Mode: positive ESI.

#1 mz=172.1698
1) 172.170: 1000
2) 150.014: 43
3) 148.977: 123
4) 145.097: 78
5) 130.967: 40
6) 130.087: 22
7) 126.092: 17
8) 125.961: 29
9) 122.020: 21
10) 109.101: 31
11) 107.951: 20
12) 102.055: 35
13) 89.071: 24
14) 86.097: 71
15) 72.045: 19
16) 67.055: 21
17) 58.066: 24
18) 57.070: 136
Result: C10H22NO+; most likely C10H21NO as [M+H]+. No structure assigned. Elutes at 235 s.

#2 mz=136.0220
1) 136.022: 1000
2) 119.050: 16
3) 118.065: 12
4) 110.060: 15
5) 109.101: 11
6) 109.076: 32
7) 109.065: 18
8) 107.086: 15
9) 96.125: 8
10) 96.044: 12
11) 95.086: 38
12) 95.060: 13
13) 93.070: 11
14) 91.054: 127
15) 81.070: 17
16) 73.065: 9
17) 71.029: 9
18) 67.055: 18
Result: Ion formula probably C7H6NS+. This spectrum alone may not be enough to confirm it. Elutes at 236 s.

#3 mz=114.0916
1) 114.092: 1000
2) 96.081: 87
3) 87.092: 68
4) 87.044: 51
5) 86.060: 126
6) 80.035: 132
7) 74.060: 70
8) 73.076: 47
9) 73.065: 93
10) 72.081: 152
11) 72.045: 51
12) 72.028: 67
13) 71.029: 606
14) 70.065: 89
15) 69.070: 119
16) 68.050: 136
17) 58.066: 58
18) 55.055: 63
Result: C6H12NO+; most likely C6H11NO as [M+H]+. No structure assigned. Confidence 0.75. Elutes at 237 s.
Peak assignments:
- 55.055: C4H7+ (loss of C2H5NO)
- 58.066: C3H8N+ (loss of C3H4O)
- 68.050: C4H6N+ (loss of C2H6O)
- 69.070: C5H9+ (loss of CH3NO)
- 70.065: C4H8N+ (loss of C2H4O)
- 72.045: C3H6NO+ (loss of C3H6)
- 72.081: C4H10N+ (loss of C2H2O)
- 73.065: C4H9O+ (loss of C2H3N)
- 74.060: C3H8NO+ (loss of C3H4)
- 86.060: C4H8NO+ (loss of C2H4)
- 96.081: C6H10N+ (loss of H2O)
- 114.092: precursor

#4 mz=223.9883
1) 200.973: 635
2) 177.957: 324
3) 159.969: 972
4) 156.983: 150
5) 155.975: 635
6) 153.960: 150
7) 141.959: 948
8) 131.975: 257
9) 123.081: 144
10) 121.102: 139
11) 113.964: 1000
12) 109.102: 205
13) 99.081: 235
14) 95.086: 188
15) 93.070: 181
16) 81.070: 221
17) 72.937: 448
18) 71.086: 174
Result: Likely inorganic or metal-containing ion. A better scan would help confirm this. Confidence 0.78. Elutes at 238 s.

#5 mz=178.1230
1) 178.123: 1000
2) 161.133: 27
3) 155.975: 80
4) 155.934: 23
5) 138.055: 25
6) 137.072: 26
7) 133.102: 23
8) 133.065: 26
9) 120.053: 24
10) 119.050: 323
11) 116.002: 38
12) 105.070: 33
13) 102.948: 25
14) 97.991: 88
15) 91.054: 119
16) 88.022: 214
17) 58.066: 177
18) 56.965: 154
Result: Ion formula probably C11H16NO+. Confidence 0.71. Elutes at 239 s.
Structure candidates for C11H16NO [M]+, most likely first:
- trimethyl(phenacyl)azanium, C[N+](C)(C)CC(=O)c1ccccc1 (0.10)
- (2-formylphenyl)methyl-trimethylazanium, C[N+](C)(C)Cc1ccccc1C=O (0.07)
- (3-formylphenyl)methyl-trimethylazanium, C[N+](C)(C)Cc1cccc(C=O)c1 (0.06)
- (4-formylphenyl)methyl-trimethylazanium, C[N+](C)(C)Cc1ccc(C=O)cc1 (0.05)
- something else (0.72)
Peak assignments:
- 58.066: C3H8N+ (loss of C8H8O)
- 91.054: C7H7+ (loss of C4H9NO)
- 105.070: C8H9+ (loss of C3H7NO)
- 119.050: C8H7O+ (loss of C3H9N)
- 133.065: C9H9O+ (loss of C2H7N)
- 133.102: C10H13+ (loss of CH3NO)
- 178.123: precursor

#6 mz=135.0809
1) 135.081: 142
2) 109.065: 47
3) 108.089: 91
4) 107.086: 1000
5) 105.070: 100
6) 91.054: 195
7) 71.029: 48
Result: C9H11O+; most likely C9H10O as [M+H]+. No structure assigned. Confidence 0.88. Elutes at 240 s.
Structure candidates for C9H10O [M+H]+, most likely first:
- 3,4-Dimethylbenzaldehyde, Cc1ccc(C=O)cc1C (0.15)
- 2,4-Dimethylbenzaldehyde, Cc1ccc(C=O)c(C)c1 (0.07)
- 3,5-Dimethylbenzaldehyde, Cc1cc(C)cc(C=O)c1 (0.04)
- something else (0.74)
Peak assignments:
- 91.054: C7H7+ (loss of C2H4O)
- 105.070: C8H9+ (loss of CH2O)
- 107.086: C8H11+ (loss of CO)
- 109.065: C7H9O+ (loss of C2H2)
- 135.081: precursor

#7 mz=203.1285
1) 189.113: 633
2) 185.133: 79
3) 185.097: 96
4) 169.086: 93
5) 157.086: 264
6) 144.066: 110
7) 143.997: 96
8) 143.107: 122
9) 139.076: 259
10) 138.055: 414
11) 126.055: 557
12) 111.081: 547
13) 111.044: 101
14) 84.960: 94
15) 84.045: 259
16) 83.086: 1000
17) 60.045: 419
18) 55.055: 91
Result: C10H19O4+; most likely C10H18O4 as [M+H]+. No structure assigned. Confidence 0.89. Elutes at 241 s.
Structure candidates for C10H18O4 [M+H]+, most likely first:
- Dimethyl suberate, COC(=O)CCCCCCC(=O)OC (0.07)
- Sebacic acid, O=C(O)CCCCCCCCC(=O)O (0.03)
- something else (0.90)
Peak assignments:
- 55.055: C4H7+ (loss of C6H12O4)
- 83.086: C6H11+ (loss of C4H8O4)
- 111.044: C6H7O2+ (loss of C4H12O2)
- 111.081: C7H11O+ (loss of C3H8O3)
- 139.076: C8H11O2+ (loss of C2H8O2)
- 143.107: C8H15O2+ (loss of C2H4O2)
- 157.086: C8H13O3+ (loss of C2H6O)
- 169.086: C9H13O3+ (loss of CH6O)
- 189.113: C9H17O4+ (loss of CH2)

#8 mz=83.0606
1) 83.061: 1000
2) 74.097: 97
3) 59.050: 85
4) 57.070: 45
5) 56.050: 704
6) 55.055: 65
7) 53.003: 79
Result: C4H7N2+; most likely C4H6N2 as [M+H]+. No structure assigned. Confidence 0.89. Elutes at 241 s.
Structure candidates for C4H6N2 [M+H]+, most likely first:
- Fomepizole, Cc1cn[nH]c1 (0.42)
- 4-methylimidazole, Cc1cnc[nH]1 (0.08)
- something else (0.50)
Peak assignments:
- 56.050: C3H6N+ (loss of HCN)
- 83.061: precursor

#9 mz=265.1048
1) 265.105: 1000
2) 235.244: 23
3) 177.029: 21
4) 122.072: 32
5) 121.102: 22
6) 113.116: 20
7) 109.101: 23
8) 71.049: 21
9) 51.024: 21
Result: Ion formula probably C12H18NaO5+. A better scan would help confirm this. Elutes at 242 s.

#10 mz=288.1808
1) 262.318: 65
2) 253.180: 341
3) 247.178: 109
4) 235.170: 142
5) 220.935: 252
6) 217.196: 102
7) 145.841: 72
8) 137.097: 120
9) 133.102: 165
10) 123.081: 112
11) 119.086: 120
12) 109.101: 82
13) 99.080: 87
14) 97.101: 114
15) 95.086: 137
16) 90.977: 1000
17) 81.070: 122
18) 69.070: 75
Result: Ion formula probably C14H26NO5+. This spectrum alone may not be enough to confirm it. Some main peaks are unassigned, so the spectrum may be mixed. Elutes at 242 s.

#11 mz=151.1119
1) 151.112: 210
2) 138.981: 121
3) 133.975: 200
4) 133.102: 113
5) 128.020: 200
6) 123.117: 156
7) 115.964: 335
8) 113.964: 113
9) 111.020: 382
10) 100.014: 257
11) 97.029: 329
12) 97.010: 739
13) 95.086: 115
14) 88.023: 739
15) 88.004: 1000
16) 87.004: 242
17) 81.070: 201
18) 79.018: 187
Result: Composition C10H15O+; not identified further. A better scan would help confirm this. Some main peaks are unassigned, so the spectrum may be mixed. Elutes at 243 s.

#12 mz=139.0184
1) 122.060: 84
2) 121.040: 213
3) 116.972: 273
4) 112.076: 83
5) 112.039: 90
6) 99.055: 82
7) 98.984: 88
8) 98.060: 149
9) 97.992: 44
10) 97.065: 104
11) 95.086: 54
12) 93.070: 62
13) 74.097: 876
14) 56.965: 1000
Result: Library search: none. No formula scored well. Elutes at 243 s.

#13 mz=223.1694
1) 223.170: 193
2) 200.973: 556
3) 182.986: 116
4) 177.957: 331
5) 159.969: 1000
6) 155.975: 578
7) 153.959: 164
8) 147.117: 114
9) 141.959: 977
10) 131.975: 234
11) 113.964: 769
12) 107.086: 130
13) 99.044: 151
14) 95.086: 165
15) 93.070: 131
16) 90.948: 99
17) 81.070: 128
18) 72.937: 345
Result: Ion formula probably C14H23O2+. Some main peaks are unassigned, so the spectrum may be mixed. Elutes at 244 s.

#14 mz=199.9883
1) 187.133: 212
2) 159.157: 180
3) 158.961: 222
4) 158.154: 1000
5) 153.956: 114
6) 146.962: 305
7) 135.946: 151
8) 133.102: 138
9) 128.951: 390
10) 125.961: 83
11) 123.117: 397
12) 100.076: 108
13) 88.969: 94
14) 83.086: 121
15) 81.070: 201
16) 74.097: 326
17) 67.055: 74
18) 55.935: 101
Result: Reads as iron adduct ion (FeC5H8N2O3+). Confidence 0.96. Elutes at 245 s.

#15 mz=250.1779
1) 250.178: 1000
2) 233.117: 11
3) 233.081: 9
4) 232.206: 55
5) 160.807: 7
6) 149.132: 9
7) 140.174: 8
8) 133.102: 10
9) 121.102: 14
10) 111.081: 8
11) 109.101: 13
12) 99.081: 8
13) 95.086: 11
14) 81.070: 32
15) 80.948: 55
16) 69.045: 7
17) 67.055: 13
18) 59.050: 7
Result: Composition C13H25NNaO2+; not identified further. This ion alone may not settle the call. Elutes at 246 s.

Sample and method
Species: Mus musculus
MS platform: Q Exactive
Time: 10 weeks
Material: blood plasma
Title: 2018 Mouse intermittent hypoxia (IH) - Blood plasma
Keywords: intermittent hypoxia, Blood plasma
